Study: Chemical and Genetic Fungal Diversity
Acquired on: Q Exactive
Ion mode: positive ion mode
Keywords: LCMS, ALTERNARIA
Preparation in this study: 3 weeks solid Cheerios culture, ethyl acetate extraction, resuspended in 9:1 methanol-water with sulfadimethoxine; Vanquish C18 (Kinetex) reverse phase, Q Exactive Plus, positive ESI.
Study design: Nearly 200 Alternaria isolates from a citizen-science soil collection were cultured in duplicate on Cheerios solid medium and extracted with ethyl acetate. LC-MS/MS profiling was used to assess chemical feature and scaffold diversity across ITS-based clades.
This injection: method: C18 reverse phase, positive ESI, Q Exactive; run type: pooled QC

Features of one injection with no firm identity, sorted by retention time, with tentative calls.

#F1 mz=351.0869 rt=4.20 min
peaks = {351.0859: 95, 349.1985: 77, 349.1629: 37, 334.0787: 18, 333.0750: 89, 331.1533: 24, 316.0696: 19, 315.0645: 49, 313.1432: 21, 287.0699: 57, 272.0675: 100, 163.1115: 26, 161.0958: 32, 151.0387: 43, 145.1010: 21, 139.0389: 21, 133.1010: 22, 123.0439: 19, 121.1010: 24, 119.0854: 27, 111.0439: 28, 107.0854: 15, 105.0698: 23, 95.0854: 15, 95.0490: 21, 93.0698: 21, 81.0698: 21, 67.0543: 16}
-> Neutral losses: H2O to 333.0750, 2 H2O to 315.0645, CH2O2 + H2O to 287.0699. Best ion formula, uncertain: C20H15O6+. Estimated probability 0.61.
Structure candidates for C20H14O6 [M+H]+, most likely first: 4,7,8,9,10-pentahydroxy-8,9-dihydro-7H-perylen-3-one, O=C1C=Cc2c3ccc(O)c4c3c(c3ccc(O)c1c23)C(O)C(O)C4O, p=9% | Stemphyltoxin II, O=C1CCC2(O)c3c(ccc(O)c31)-c1ccc(O)c3c1C2C1OC1C3=O, p=4% | other, p=87%

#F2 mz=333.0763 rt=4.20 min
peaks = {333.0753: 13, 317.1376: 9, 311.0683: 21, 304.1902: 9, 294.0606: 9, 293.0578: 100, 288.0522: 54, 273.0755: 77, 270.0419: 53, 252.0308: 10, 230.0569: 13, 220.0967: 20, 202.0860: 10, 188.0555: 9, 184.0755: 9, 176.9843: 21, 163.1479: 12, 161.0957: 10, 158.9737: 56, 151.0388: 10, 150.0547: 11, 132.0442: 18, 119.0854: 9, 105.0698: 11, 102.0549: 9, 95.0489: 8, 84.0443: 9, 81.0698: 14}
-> Likely metal adduct ion. Estimated probability 0.57.

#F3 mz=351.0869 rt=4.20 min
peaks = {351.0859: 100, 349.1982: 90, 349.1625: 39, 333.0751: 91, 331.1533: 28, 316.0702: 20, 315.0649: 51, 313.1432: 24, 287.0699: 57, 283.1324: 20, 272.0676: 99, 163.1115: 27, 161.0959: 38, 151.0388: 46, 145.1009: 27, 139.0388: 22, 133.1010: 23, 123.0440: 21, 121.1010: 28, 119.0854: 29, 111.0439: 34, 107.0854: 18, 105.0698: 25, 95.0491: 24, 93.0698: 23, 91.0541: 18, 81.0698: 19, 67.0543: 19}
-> Neutral losses: H2O to 333.0751, 2 H2O to 315.0649, CH2O2 + H2O to 287.0699. Best ion formula, uncertain: C20H15O6+. Estimated probability 0.61.
Structure candidates for C20H14O6 [M+H]+, most likely first: 4,7,8,9,10-pentahydroxy-8,9-dihydro-7H-perylen-3-one, O=C1C=Cc2c3ccc(O)c4c3c(c3ccc(O)c1c23)C(O)C(O)C4O, p=9% | Stemphyltoxin II, O=C1CCC2(O)c3c(ccc(O)c31)-c1ccc(O)c3c1C2C1OC1C3=O, p=4% | other, p=87%

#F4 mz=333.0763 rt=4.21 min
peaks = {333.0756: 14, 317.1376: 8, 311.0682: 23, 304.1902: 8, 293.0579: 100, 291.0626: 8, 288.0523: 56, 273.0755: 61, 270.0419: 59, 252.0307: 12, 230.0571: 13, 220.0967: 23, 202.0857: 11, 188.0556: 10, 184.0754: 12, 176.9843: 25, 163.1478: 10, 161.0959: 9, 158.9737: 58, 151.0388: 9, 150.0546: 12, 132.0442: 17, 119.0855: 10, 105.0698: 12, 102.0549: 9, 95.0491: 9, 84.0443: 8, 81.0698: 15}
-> Likely metal adduct ion. Estimated probability 0.57.

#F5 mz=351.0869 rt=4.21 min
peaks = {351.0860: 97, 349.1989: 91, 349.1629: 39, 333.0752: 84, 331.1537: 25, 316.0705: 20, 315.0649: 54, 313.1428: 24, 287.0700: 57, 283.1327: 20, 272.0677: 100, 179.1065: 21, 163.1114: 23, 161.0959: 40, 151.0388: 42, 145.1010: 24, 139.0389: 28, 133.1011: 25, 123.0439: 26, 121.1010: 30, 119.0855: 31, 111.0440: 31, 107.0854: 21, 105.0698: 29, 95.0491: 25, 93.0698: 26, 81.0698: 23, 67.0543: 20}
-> Neutral losses: H2O to 333.0752, 2 H2O to 315.0649, CH2O2 + H2O to 287.0700. Assigned ions: 333.0752 C20H13O5+, 287.0700 C19H11O3+. Best ion formula, uncertain: C20H15O6+. Estimated probability 0.61.
Structure candidates for C20H14O6 [M+H]+, most likely first: 4,7,8,9,10-pentahydroxy-8,9-dihydro-7H-perylen-3-one, O=C1C=Cc2c3ccc(O)c4c3c(c3ccc(O)c1c23)C(O)C(O)C4O, p=9% | Stemphyltoxin II, O=C1CCC2(O)c3c(ccc(O)c31)-c1ccc(O)c3c1C2C1OC1C3=O, p=4% | other, p=87%

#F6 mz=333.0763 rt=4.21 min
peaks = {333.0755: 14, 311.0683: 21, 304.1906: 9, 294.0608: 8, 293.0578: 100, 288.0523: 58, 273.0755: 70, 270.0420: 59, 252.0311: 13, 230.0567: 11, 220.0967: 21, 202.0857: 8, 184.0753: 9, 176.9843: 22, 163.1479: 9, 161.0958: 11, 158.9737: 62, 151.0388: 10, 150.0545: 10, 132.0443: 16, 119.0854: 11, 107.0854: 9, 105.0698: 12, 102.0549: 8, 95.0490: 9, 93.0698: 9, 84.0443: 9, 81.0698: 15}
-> Likely metal adduct ion. Estimated probability 0.57.

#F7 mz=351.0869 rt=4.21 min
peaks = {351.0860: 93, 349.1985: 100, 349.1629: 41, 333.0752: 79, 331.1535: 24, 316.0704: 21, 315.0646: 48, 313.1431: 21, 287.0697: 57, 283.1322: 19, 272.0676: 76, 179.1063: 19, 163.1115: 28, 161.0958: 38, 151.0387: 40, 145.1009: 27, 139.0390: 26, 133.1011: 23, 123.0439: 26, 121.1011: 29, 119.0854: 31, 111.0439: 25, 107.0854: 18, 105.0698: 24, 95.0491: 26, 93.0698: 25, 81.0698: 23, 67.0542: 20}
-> Neutral losses: H2O to 333.0752, 2 H2O to 315.0646, CH2O2 + H2O to 287.0697. Main product ions: 333.0752 C20H13O5+, 315.0646 C20H11O4+, 287.0697 C19H11O3+, 151.0387 C8H7O3+, 139.0390 C7H7O3+, 95.0491 C6H7O+. Best ion formula, uncertain: C20H15O6+.

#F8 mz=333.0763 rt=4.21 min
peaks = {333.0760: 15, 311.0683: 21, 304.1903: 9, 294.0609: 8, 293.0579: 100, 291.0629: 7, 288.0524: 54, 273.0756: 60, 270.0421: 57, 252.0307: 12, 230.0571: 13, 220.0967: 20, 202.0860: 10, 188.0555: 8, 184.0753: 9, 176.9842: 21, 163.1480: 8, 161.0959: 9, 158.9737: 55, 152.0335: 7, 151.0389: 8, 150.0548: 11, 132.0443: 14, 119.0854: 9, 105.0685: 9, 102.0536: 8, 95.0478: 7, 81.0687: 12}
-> Likely metal adduct ion. Estimated probability 0.57.

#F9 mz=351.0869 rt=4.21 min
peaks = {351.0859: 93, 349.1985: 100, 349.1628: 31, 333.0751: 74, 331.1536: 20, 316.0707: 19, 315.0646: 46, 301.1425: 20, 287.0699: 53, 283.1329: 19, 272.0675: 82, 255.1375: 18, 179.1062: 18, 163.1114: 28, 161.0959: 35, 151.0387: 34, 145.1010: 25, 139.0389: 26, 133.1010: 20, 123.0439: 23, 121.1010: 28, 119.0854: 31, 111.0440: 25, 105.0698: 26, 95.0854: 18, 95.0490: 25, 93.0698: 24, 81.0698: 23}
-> Neutral losses: H2O to 333.0751, 2 H2O to 315.0646, CH2O2 + H2O to 287.0699. Best ion formula, uncertain: C20H15O6+. Estimated probability 0.61.
Structure candidates for C20H14O6 [M+H]+, most likely first: 4,7,8,9,10-pentahydroxy-8,9-dihydro-7H-perylen-3-one, O=C1C=Cc2c3ccc(O)c4c3c(c3ccc(O)c1c23)C(O)C(O)C4O, p=9% | Stemphyltoxin II, O=C1CCC2(O)c3c(ccc(O)c31)-c1ccc(O)c3c1C2C1OC1C3=O, p=4% | other, p=87%

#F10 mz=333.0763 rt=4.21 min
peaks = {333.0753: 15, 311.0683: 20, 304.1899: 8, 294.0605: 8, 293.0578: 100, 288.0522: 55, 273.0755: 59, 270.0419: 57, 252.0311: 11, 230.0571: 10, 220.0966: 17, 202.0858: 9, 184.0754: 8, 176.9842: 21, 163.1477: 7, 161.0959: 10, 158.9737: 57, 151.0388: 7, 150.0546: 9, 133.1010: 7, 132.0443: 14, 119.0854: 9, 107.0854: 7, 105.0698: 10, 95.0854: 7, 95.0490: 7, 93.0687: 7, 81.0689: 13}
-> Likely metal adduct ion. Estimated probability 0.57.

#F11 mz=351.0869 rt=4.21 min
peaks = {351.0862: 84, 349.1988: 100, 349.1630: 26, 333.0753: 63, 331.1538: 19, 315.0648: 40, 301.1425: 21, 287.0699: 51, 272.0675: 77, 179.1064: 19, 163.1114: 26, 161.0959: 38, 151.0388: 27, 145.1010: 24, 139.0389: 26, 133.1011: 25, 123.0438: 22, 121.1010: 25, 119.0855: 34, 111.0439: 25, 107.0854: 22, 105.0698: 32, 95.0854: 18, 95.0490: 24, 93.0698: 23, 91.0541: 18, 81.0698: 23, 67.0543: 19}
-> Neutral losses: H2O to 333.0753, 2 H2O to 315.0648, CH2O2 + H2O to 287.0699. Fragments: 333.0753 C20H13O5+, 315.0648 C20H11O4+, 287.0699 C19H11O3+. Best ion formula, uncertain: C20H15O6+.

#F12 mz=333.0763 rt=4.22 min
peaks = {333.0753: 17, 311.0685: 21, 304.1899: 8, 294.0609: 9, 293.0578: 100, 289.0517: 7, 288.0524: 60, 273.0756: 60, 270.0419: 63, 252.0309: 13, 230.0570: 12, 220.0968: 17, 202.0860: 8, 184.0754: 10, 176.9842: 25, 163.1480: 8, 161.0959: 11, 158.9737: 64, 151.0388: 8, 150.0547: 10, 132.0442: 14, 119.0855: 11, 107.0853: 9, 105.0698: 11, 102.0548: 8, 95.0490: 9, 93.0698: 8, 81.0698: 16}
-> Ion formula C20H13O5+; adduct and structure open. This scan alone may not settle the call. Much of the strong signal is not assigned to this ion.

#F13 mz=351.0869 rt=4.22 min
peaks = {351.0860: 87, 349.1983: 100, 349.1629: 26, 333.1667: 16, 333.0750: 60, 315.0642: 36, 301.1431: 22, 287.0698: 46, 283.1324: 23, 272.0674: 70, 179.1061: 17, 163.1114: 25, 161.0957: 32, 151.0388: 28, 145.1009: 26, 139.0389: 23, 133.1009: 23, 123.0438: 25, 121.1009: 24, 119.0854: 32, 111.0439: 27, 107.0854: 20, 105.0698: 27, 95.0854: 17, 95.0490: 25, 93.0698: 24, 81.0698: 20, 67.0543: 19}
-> Neutral losses: H2O to 333.0750, CH2O2 + H2O to 287.0698. Best ion formula, uncertain: C20H15O6+.

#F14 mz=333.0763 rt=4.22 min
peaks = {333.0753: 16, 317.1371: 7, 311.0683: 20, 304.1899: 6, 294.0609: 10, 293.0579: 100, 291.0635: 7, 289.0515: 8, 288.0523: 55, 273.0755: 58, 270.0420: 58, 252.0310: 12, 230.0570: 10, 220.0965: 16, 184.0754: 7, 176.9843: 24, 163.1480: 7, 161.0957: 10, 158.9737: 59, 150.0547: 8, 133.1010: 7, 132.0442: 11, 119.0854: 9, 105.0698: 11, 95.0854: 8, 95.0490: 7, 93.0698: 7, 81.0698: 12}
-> Likely metal adduct ion. Estimated probability 0.50.

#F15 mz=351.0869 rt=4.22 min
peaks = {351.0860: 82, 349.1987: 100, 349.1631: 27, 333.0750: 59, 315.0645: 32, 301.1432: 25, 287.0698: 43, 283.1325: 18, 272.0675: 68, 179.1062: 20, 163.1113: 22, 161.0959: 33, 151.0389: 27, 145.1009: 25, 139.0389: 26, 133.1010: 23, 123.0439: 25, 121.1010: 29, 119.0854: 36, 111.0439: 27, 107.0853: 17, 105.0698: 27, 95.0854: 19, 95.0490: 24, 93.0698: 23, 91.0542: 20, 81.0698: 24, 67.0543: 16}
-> Neutral losses: H2O to 333.0750, 2 H2O to 315.0645, CH2O2 + H2O to 287.0698. Best ion formula, uncertain: C20H15O6+.

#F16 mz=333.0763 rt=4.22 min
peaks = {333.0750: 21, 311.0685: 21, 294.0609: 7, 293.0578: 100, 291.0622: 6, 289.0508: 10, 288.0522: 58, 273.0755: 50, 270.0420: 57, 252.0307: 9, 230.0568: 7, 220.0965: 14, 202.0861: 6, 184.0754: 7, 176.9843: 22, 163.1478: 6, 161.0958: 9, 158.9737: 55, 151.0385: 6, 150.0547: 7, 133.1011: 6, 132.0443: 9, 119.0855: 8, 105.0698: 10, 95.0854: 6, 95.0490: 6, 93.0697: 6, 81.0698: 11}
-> Likely metal adduct ion. Estimated probability 0.50.

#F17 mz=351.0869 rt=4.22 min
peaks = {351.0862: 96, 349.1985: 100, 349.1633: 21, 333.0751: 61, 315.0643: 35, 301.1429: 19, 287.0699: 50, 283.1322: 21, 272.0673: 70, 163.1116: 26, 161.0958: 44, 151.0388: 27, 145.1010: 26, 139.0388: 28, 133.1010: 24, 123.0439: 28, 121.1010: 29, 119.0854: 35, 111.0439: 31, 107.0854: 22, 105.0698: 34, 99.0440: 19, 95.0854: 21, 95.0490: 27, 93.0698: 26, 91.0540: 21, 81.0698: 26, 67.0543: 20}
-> Neutral losses: H2O to 333.0751, CH2O2 + H2O to 287.0699. Assigned ions: 333.0751 C20H13O5+, 287.0699 C19H11O3+. Best ion formula, uncertain: C20H15O6+.

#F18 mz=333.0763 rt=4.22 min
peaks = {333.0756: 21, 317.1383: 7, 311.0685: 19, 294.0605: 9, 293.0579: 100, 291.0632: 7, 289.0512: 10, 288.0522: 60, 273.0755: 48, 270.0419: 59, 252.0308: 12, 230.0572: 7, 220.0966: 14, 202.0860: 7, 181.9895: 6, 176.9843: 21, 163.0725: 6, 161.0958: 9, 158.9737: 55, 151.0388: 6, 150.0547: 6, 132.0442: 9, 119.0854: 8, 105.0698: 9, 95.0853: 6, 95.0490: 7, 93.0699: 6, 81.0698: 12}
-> Likely metal adduct ion. Estimated probability 0.50.

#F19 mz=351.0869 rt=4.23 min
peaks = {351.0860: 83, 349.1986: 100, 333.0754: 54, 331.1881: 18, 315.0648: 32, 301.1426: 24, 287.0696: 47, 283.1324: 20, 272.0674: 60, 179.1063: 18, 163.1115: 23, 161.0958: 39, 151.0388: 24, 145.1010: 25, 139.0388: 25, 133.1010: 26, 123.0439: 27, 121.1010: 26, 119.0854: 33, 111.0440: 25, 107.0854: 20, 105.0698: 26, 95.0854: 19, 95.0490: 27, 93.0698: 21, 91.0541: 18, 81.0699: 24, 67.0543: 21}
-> Neutral losses: H2O to 333.0754, 2 H2O to 315.0648, CH2O2 + H2O to 287.0696. Best ion formula, uncertain: C20H15O6+.
